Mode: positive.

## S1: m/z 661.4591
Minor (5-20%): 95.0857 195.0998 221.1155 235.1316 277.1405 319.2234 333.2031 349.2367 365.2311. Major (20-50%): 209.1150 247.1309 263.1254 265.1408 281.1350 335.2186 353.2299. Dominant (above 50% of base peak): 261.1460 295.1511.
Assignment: Low-mass fragments fit 95.0857 C7H11+. tR 342 s.

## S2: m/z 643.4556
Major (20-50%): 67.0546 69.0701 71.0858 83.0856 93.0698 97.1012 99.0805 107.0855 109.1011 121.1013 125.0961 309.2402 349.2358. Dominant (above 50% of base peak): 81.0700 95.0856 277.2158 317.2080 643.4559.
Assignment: Tentative composition C39H63O7+. tR 343 s.
Assigned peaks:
643.4559 = C39H63O7+ precursor
349.2358 = C21H33O4+
277.2158 = C18H29O2+
125.0961 = C8H13O+
109.1011 = C8H13+
107.0855 = C8H11+
99.0805 = C6H11O+
97.1012 = C7H13+
95.0856 = C7H11+
93.0698 = C7H9+
83.0856 = C6H11+
81.0700 = C6H9+
71.0858 = C5H11+
69.0701 = C5H9+
67.0546 = C5H7+

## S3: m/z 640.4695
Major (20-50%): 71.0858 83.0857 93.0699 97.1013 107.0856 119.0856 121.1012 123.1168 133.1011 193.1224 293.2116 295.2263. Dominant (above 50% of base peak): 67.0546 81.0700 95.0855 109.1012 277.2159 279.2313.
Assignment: Low-mass fragments fit 133.1011 C10H13+, 123.1168 C9H15+, 119.0856 C9H11+, 109.1012 C8H13+, 107.0856 C8H11+, 97.1013 C7H13+, 95.0855 C7H11+, 93.0699 C7H9+, 83.0857 C6H11+, 81.0700 C6H9+, 71.0858 C5H11+, 67.0546 C5H7+. Candidate ion formulas, none certain: C36H67NO6P+ (score 0.49, explains 100%). tR 337 s.

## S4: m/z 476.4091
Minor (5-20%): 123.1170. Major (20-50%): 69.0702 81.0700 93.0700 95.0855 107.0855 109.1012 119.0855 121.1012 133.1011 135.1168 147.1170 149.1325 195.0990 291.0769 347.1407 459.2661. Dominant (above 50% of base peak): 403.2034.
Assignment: Ion formula C30H54NO3+; adduct and structure open. tR 344 s.
Assigned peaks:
149.1325 = C11H17+
147.1170 = C11H15+
135.1168 = C10H15+
133.1011 = C10H13+
123.1170 = C9H15+
119.0855 = C9H11+
109.1012 = C8H13+
107.0855 = C8H11+
95.0855 = C7H11+
93.0700 = C7H9+
81.0700 = C6H9+
69.0702 = C5H9+

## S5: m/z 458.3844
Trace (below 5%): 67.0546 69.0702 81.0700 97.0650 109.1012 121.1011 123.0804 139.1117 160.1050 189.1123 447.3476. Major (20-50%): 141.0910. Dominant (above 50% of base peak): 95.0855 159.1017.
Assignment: Tentative composition C26H52NO5+. tR 337 s.
Assigned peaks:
159.1017 = C8H15O3+
141.0910 = C8H13O2+
95.0855 = C7H11+

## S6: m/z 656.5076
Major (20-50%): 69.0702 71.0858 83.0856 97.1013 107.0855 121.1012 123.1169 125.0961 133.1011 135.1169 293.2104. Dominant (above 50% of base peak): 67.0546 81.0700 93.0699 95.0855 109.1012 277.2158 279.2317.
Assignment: Likely formula C37H66O8 ([M+NH4]+, ion C37H70NO8+). tR 339 s.
Assigned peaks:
293.2104 = C18H29O3+
279.2317 = C18H31O2+
277.2158 = C18H29O2+
135.1169 = C10H15+
133.1011 = C10H13+
125.0961 = C8H13O+
123.1169 = C9H15+
109.1012 = C8H13+
107.0855 = C8H11+
97.1013 = C7H13+
95.0855 = C7H11+
93.0699 = C7H9+
83.0856 = C6H11+
81.0700 = C6H9+
71.0858 = C5H11+
69.0702 = C5H9+
67.0546 = C5H7+

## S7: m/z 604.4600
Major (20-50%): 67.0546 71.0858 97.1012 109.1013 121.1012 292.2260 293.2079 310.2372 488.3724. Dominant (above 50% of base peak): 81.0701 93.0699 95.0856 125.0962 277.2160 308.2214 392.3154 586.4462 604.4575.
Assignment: Low-mass fragments fit 125.0962 C8H13O+, 109.1013 C8H13+, 97.1012 C7H13+, 95.0856 C7H11+, 93.0699 C7H9+, 81.0701 C6H9+, 71.0858 C5H11+, 67.0546 C5H7+. tR 338 s.

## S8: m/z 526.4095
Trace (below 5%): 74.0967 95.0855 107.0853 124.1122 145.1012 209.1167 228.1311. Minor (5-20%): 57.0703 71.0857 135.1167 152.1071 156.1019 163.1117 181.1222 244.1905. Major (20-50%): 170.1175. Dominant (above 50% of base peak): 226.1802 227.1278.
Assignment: Tentative composition C30H56NO6+. tR 340 s.
Assigned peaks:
244.1905 = C13H26NO3+
227.1278 = C12H19O4+
226.1802 = C13H24NO2+
209.1167 = C12H17O3+
181.1222 = C11H17O2+
170.1175 = C9H16NO2+
163.1117 = C11H15O+
156.1019 = C8H14NO2+
152.1071 = C9H14NO+
145.1012 = C11H13+
135.1167 = C10H15+
95.0855 = C7H11+
74.0967 = C4H12N+
71.0857 = C5H11+
57.0703 = C4H9+

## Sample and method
Source given for the study: environmental samples
Mass spectrometer: Q Exactive
Preparation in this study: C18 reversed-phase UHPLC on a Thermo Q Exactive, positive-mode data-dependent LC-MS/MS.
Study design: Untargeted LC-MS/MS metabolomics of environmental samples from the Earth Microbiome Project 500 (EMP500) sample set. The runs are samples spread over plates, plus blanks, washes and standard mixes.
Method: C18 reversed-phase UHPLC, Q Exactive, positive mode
Title: EMP 500 Metabolomics
